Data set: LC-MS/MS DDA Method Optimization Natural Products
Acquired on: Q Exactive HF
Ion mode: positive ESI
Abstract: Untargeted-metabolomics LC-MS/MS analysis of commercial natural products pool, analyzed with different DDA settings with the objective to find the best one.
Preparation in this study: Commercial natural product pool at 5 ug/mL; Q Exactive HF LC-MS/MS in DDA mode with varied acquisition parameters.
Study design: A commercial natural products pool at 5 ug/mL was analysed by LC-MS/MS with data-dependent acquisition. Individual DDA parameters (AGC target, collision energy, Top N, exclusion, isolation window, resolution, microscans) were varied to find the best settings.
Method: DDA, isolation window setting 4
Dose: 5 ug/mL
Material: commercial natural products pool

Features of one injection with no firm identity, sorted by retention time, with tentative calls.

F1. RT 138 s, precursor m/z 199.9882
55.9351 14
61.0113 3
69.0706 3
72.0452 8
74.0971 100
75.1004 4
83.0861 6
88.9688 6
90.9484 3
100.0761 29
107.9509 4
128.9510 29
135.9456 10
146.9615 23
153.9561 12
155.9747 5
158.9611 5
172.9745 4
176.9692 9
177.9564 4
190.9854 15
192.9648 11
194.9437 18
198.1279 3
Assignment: Likely inorganic or metal-containing ion.

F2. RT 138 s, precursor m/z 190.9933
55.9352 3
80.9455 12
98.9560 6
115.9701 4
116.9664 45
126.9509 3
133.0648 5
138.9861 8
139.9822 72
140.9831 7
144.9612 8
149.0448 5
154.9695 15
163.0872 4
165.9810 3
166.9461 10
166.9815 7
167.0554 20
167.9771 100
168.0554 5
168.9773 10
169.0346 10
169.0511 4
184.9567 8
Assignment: Likely inorganic or metal-containing ion.

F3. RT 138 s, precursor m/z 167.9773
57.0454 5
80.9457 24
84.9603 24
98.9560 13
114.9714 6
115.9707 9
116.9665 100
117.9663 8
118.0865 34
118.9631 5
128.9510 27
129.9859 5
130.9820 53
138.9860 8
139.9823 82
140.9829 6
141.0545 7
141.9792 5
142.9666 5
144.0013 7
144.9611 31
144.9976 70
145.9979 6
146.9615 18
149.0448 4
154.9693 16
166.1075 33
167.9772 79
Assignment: Likely inorganic or metal-containing ion.

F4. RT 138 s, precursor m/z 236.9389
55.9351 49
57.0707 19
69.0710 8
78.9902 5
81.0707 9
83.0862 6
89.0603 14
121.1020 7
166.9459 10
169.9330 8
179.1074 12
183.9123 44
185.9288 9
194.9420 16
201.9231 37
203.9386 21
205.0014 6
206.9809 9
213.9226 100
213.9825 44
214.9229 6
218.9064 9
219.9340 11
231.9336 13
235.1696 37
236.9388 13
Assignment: Likely inorganic or metal-containing ion.

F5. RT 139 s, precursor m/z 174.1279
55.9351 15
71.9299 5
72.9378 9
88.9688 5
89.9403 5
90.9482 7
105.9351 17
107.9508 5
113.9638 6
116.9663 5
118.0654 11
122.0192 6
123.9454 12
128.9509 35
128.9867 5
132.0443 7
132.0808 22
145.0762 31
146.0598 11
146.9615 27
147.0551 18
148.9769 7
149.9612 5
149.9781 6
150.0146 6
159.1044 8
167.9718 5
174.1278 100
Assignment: Best ion formula, uncertain: C12H16N+.

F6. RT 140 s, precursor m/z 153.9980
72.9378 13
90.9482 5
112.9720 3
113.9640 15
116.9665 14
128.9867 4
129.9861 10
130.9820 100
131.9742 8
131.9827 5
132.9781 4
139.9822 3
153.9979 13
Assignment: Likely inorganic or metal-containing ion.

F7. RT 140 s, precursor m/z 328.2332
74.0970 13
89.0603 100 C4H9O2+
102.9284 4
106.0653 12
133.0860 32 C6H13O3+
236.2377 4
310.8932 6
Assignment: Ion C14H34NO7+, likely [M+NH4]+ of C14H30O7; structure open.
Structure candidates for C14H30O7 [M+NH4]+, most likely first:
CCOCCOCCOCCOCCOCCOCCO (12%)
CC(C)(C)OOCCOCCOCCOCCOCCO (in silico) (3%)
none of these (85%)

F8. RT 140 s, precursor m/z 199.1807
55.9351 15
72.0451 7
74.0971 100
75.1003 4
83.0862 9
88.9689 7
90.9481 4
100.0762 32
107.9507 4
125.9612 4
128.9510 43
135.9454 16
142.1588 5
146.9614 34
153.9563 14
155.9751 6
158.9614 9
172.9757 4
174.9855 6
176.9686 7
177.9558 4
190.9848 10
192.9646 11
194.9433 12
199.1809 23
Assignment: The ion is C11H23N2O+. This scan alone may not settle the call.

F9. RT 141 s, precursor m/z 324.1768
68.0501 5 C4H6N+
74.0972 11 C4H12N+
84.0449 7 C4H6NO+
102.0555 14 C4H8NO2+
110.0602 4
115.0393 5 C5H7O3+
144.0657 15 C6H10NO3+
145.0970 10 C6H13N2O2+
162.0763 27 C6H12NO4+
163.1079 100 C6H15N2O3+
164.1109 6
187.1080 5 C8H15N2O3+
205.1182 5 C8H17N2O4+
223.2012 3
Assignment: Ion C12H26N3O7+, likely [M+H]+ of C12H25N3O7; structure open. Likely class: Organooxygen compounds.
Structure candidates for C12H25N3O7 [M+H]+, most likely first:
4-O-(6-Amino-6-deoxy-glucopyranosyl)-2-deoxy-streptamine, NCC1OC(OC2C(N)CC(N)C(O)C2O)C(O)C(O)C1O (27%)
Paromamine, NC1CC(N)C(OC2OC(CO)C(O)C(O)C2N)C(O)C1O (21%)
Tobramycin, fragment AB or degraded, NC1CC(N)C(OC2OC(CO)C(O)C(N)C2O)C(O)C1O (10%)
none of these (42%)

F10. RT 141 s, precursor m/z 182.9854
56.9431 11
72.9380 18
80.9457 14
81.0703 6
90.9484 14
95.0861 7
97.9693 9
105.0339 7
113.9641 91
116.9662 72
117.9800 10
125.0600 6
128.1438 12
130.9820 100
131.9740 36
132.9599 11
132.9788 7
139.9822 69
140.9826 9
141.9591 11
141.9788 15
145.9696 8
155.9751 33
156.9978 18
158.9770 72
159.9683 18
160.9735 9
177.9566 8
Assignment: Likely inorganic or metal-containing ion.

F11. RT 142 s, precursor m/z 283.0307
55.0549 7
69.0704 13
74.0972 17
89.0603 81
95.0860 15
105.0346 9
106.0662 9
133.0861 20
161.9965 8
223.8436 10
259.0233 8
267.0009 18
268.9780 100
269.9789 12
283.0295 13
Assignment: Likely inorganic or metal-containing ion. This scan alone may not settle the call.

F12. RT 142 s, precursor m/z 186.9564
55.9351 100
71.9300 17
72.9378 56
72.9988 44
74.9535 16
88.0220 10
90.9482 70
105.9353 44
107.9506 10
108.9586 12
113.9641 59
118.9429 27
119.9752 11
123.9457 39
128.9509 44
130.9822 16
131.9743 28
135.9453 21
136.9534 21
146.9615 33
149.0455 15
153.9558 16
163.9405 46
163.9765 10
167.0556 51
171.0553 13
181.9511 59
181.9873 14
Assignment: Likely inorganic or metal-containing ion.

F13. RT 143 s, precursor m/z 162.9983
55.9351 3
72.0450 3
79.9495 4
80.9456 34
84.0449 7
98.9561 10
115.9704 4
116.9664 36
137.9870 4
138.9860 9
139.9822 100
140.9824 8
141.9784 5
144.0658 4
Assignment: Likely inorganic or metal-containing ion.

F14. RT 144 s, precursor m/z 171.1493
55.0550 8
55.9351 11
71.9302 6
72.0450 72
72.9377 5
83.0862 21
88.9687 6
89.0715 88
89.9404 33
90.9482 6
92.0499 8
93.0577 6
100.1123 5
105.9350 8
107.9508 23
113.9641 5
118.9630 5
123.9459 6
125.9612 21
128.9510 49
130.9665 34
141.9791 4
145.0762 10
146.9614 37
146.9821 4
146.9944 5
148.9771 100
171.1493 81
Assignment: Best ion formula, uncertain: C9H19N2O+.

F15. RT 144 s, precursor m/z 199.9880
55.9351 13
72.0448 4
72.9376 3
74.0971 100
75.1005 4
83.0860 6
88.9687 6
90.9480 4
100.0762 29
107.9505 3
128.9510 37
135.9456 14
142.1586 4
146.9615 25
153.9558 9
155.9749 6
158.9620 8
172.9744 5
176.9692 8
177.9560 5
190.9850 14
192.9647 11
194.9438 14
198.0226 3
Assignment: Likely inorganic or metal-containing ion.
